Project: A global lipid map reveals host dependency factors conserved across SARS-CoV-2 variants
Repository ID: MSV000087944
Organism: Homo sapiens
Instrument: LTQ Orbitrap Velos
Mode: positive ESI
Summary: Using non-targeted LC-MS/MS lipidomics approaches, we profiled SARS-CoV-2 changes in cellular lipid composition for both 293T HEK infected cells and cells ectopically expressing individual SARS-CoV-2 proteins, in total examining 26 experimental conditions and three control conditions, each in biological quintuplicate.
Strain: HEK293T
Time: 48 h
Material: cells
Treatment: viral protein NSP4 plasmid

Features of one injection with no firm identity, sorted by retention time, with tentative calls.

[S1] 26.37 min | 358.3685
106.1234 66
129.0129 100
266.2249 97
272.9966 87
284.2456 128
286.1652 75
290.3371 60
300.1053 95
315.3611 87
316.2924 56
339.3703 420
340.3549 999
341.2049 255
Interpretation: Tentative composition C22H48NO2+.

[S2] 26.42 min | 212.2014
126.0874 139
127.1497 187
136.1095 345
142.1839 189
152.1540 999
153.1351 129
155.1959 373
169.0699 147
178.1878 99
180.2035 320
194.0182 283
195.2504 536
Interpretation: Tentative composition C13H26NO+. A better scan would help confirm this. Some main peaks are unassigned, so the spectrum may be mixed.

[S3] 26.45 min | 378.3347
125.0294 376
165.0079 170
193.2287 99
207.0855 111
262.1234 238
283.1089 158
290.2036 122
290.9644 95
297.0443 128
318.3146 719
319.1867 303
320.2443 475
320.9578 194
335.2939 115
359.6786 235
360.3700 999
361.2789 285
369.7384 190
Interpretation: Composition C22H45NNaO2+; not identified further. This ion alone may not settle the call. Some main peaks are unassigned, so the spectrum may be mixed.

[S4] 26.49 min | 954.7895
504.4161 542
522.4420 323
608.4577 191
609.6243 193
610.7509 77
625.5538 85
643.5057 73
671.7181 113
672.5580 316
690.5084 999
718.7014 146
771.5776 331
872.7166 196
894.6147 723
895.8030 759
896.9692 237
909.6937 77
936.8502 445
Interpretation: Tentative composition C56H109NO8P+. This ion alone may not settle the call.

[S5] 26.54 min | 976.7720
146.9822 999 C2H5NaO4P+
771.7243 396
793.7062 724
917.6990 209 C53H99NaO8P+ (loss of C3H9N)
976.7729 99 C56H108NNaO8P+ precursor
Interpretation: Tentatively the lipid PC 48:2 (C56H108NO8P, [M+Na]+). (p = 0.61)

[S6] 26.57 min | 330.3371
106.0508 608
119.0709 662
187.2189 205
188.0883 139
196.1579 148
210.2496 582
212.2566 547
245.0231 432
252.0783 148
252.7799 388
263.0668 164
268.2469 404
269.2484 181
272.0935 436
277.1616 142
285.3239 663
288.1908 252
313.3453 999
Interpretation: Tentative composition C20H44NO2+. Some main peaks are unassigned, so the spectrum may be mixed.

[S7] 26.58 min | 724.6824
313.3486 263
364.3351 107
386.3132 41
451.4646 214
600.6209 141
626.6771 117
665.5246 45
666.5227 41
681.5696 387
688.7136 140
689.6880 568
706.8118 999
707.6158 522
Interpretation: Tentative composition C45H90NO5+. Some main peaks are unassigned, so the spectrum may be mixed.

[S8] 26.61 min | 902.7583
184.0291 999 C8H9O3P+•
496.4646 61
617.5926 73
618.6159 46
645.7603 49
646.6727 67
Interpretation: Tentative composition C52H105NO8P+. (p = 0.51)

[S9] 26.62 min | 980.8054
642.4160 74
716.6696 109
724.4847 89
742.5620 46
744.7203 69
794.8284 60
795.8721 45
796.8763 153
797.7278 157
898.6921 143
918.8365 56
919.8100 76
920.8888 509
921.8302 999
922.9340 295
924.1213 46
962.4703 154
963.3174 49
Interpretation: Tentative composition C58H111NO8P+.

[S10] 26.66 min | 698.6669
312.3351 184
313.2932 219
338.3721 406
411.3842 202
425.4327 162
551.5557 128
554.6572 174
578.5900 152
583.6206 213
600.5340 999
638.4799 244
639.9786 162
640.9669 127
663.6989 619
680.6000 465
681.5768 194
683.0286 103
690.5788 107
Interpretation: Tentative composition C43H88NO5+. Some main peaks are unassigned, so the spectrum may be mixed.

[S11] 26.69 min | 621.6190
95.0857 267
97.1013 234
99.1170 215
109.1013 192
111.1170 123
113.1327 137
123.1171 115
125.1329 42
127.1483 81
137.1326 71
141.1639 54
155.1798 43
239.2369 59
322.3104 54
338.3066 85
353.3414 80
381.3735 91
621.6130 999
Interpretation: Formula candidates: C41H81O3+ (score 0.83, explains 91%). If right, neutral C41H80O3, [M+H]+. If C41H81O3+: peaks explained: 381.3735 C25H49O2+, 353.3414 C23H45O2+, 239.2369 C16H31O+, 155.1798 C11H23+, 141.1639 C10H21+, 137.1326 C10H17+, 127.1483 C9H19+, 125.1329 C9H17+, 123.1171 C9H15+, 113.1327 C8H17+, 111.1170 C8H15+, 109.1013 C8H13+, 99.1170 C7H15+, 97.1013 C7H13+, 95.0857 C7H11+.

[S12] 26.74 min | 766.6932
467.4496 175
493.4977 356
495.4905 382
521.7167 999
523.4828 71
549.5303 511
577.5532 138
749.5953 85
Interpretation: Tentative composition C47H92NO6+.

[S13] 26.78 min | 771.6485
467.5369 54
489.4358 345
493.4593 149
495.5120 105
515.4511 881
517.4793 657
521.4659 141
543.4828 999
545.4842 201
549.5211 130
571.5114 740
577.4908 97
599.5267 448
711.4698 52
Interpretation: Composition C47H88NaO6+; not identified further. This ion alone may not settle the call.

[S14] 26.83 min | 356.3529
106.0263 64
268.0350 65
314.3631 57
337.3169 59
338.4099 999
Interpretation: Composition C22H46NO2+; not identified further. Some main peaks are unassigned, so the spectrum may be mixed.

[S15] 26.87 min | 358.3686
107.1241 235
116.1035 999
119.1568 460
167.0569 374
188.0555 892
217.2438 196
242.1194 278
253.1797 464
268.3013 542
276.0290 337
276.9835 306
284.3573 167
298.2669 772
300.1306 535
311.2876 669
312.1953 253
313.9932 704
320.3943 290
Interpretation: Composition C22H48NO2+; not identified further.

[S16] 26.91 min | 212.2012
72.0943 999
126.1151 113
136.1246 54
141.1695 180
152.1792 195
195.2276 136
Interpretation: Tentative composition C13H26NO+. (p = 0.84)

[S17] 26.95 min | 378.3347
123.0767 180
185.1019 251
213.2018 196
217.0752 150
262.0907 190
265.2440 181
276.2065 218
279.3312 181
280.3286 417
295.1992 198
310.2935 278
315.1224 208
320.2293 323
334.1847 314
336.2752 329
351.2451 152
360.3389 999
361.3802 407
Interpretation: Composition C22H45NNaO2+; not identified further. This ion alone may not settle the call. Some main peaks are unassigned, so the spectrum may be mixed.

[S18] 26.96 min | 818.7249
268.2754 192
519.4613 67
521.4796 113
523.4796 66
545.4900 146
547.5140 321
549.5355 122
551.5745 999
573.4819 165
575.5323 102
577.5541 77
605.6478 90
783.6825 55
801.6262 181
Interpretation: Composition C51H96NO6+; not identified further.

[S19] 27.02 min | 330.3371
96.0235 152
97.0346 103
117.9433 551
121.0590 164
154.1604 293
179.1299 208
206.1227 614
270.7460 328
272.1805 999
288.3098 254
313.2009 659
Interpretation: Tentative composition C20H44NO2+. Some main peaks are unassigned, so the spectrum may be mixed.

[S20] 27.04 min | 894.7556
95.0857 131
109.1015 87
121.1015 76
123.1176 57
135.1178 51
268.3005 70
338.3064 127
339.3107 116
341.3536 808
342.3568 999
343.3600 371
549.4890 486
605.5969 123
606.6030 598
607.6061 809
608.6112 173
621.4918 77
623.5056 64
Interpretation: Composition C57H100NO6+; not identified further.

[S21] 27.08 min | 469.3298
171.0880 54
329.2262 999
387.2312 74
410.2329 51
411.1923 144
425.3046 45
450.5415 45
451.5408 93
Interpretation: Tentative composition C28H46NaO4+. A better scan would help confirm this.

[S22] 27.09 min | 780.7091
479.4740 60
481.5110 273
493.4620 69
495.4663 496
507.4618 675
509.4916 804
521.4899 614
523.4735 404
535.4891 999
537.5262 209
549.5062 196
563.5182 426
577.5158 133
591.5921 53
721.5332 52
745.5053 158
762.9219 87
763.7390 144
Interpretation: Tentative composition C48H94NO6+.

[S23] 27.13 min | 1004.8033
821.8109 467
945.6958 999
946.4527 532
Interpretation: Composition C58H112NNaO8P+; not identified further. A better scan would help confirm this. Some main peaks are unassigned, so the spectrum may be mixed.

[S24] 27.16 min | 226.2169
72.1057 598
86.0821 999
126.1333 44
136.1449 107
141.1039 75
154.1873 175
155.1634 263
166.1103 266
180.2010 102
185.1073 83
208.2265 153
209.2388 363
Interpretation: Tentative composition C14H28NO+. A better scan would help confirm this. Some main peaks are unassigned, so the spectrum may be mixed.

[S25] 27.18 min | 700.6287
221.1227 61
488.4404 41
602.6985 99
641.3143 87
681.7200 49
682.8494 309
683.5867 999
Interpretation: Tentative composition C42H86NO4S+. A better scan would help confirm this.
